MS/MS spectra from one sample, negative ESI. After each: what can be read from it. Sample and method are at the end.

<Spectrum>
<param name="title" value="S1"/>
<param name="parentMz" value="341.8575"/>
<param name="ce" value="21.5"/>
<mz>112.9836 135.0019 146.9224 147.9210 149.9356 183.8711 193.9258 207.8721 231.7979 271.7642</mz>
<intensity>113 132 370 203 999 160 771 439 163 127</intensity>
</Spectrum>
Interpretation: Reads as inorganic or metal-containing ion. (p = 0.80). Elutes at 15.6 min.

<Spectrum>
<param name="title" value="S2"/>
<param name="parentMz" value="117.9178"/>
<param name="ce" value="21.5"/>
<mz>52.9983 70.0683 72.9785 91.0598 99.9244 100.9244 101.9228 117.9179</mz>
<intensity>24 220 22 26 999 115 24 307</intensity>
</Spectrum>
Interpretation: Reads as inorganic or metal-containing ion. This scan alone may not settle the call. (p = 0.78) The spectrum may be mixed. Elutes at 15.6 min.

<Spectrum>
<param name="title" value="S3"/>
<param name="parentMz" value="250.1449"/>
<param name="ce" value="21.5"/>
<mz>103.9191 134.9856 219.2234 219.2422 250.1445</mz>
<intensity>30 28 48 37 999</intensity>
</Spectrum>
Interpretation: Reads as inorganic or metal-containing ion. This scan alone may not settle the call. (p = 0.78). Elutes at 15.6 min.

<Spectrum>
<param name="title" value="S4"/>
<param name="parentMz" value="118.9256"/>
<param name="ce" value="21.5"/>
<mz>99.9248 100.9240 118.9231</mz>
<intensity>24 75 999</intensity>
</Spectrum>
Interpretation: Reads as inorganic or metal-containing ion. This scan alone may not settle the call. (p = 0.78) The spectrum may be mixed. Elutes at 15.6 min.

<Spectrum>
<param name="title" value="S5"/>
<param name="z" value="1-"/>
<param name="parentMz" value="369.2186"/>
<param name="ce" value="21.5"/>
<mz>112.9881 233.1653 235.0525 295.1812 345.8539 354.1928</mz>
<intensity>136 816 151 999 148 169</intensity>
<label>"" "C14H21N2O-" "" "C19H23N2O- loss of C3H6O2" "" ""</label>
</Spectrum>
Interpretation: Best ion formula, uncertain: C22H29N2O3-. This scan alone may not settle the call. (p = 0.80). Elutes at 15.7 min.

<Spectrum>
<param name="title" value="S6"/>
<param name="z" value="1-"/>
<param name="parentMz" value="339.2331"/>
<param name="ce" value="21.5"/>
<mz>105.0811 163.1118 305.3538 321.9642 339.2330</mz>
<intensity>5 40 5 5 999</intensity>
<label>"" "C11H15O-" "" "" "C23H31O2- precursor"</label>
</Spectrum>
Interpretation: Tentatively 2,2`-Methylenebis(6-tert-butyl-p-cresol), Cc1cc(Cc2cc(C)cc(C(C)(C)C)c2O)c(O)c(C(C)(C)C)c1 or a related isomer (C23H32O2, [M-H]-). Class: Benzene and substituted derivatives. (p = 0.52). Elutes at 15.7 min.
Chance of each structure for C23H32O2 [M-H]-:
  2,2`-Methylenebis(6-tert-butyl-p-cresol), Cc1cc(Cc2cc(C)cc(C(C)(C)C)c2O)c(O)c(C(C)(C)C)c1: 41%
  Cc1ccc(Cc2ccc(C)c(C(C)(C)C)c2O)c(O)c1C(C)(C)C: 3%
  none of these: 56%

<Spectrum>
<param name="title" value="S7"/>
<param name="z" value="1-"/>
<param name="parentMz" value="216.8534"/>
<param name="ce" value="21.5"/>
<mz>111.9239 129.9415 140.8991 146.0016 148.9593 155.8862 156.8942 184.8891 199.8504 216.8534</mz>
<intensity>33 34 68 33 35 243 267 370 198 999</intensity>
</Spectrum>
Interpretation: Reads as inorganic or metal-containing ion. (p = 0.80). Elutes at 15.7 min.

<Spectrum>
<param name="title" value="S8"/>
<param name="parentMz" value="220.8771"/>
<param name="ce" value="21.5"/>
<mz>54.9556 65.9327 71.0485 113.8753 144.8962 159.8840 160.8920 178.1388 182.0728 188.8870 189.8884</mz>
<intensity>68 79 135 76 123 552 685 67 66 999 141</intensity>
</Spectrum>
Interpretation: Reads as inorganic or metal-containing ion. (p = 0.80). Elutes at 15.7 min.

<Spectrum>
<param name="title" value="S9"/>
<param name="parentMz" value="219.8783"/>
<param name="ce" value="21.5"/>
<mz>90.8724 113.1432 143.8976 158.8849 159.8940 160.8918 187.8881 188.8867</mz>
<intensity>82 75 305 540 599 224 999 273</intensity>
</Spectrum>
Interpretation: Reads as inorganic or metal-containing ion. (p = 0.80). Elutes at 15.7 min.

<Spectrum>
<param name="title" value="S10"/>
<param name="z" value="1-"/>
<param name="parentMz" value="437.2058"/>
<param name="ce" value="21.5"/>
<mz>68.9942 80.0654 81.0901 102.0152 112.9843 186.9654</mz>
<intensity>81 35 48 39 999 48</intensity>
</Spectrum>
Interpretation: Best ion formula, uncertain: C23H30N2NaO5-. This ion alone may not settle the call. Elutes at 15.7 min.

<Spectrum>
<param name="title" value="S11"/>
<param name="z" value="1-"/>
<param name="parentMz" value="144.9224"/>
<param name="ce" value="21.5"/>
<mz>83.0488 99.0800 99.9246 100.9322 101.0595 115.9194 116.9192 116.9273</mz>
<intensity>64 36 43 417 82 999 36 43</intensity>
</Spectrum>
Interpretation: Reads as inorganic or metal-containing ion. (p = 0.80). Elutes at 15.7 min.

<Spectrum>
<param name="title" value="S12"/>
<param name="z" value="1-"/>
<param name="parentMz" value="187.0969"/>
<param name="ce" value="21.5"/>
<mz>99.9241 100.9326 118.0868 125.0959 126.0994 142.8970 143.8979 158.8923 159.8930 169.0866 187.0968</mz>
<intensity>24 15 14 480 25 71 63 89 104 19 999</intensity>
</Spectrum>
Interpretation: Reads as inorganic or metal-containing ion. This scan alone may not settle the call. (p = 0.78). Elutes at 15.7 min.

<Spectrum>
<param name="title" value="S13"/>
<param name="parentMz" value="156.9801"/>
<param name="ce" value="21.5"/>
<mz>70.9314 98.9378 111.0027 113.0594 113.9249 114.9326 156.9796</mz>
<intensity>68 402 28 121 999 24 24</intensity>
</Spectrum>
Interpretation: Reads as inorganic or metal-containing ion. (p = 0.80). Elutes at 15.7 min.

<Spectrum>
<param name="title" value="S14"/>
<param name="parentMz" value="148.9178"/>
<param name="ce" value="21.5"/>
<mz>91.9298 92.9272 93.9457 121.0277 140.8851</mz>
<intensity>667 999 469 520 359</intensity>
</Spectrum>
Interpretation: Reads as inorganic or metal-containing ion. This scan alone may not settle the call. (p = 0.78). Elutes at 15.7 min.

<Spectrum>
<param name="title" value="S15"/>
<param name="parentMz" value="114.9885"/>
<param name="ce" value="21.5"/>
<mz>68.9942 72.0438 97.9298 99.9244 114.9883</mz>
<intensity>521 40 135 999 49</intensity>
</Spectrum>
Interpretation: Reads as inorganic or metal-containing ion. This scan alone may not settle the call. (p = 0.78) The spectrum may be mixed. Elutes at 15.7 min.

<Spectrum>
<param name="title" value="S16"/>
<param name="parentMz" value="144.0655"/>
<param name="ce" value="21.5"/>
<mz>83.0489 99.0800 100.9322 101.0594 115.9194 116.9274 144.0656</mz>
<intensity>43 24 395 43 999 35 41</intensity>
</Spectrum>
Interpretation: Reads as inorganic or metal-containing ion. (p = 0.80). Elutes at 15.7 min.

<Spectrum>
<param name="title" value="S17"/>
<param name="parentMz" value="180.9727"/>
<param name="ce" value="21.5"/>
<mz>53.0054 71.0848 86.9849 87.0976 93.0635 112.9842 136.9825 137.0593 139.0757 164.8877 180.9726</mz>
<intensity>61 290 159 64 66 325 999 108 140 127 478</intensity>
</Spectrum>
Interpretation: Reads as inorganic or metal-containing ion. (p = 0.80). Elutes at 15.7 min.

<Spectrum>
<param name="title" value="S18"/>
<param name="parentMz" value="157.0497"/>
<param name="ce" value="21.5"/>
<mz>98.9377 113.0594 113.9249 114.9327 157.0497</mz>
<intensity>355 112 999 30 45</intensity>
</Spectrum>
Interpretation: Reads as inorganic or metal-containing ion. (p = 0.80) The spectrum may be mixed. Elutes at 15.7 min.

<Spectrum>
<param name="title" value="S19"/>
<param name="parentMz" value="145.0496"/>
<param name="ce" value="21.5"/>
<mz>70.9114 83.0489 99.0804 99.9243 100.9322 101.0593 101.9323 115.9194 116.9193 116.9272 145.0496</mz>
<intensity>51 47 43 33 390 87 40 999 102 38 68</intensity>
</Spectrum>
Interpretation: Reads as inorganic or metal-containing ion. (p = 0.80) The spectrum may be mixed. Elutes at 15.7 min.

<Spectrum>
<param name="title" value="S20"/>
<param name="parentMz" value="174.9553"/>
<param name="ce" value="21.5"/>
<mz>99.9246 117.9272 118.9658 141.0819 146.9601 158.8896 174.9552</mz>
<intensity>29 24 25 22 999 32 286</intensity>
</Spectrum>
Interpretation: Reads as inorganic or metal-containing ion. (p = 0.80). Elutes at 15.7 min.

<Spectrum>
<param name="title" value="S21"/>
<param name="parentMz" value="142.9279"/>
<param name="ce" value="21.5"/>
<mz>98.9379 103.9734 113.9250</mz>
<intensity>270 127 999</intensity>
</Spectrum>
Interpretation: Reads as inorganic or metal-containing ion. This scan alone may not settle the call. (p = 0.78). Elutes at 15.7 min.

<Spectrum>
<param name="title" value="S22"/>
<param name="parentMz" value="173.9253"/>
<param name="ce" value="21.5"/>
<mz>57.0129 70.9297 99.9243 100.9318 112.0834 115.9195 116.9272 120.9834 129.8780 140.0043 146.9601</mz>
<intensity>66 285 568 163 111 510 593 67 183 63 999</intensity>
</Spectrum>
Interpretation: Reads as inorganic or metal-containing ion. (p = 0.80). Elutes at 15.7 min.

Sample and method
Species: Solanum lycopersicum
Instrument: Thermo Q Exactive Plus Orbitrap
Study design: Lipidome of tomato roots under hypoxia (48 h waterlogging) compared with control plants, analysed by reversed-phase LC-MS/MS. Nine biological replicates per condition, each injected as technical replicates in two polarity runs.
Treatment: hypoxia (48 h waterlogging)
Strain: Moneymaker
Method: C30 reversed phase, negative mode
Extract: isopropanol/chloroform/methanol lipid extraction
Material: roots
Dataset: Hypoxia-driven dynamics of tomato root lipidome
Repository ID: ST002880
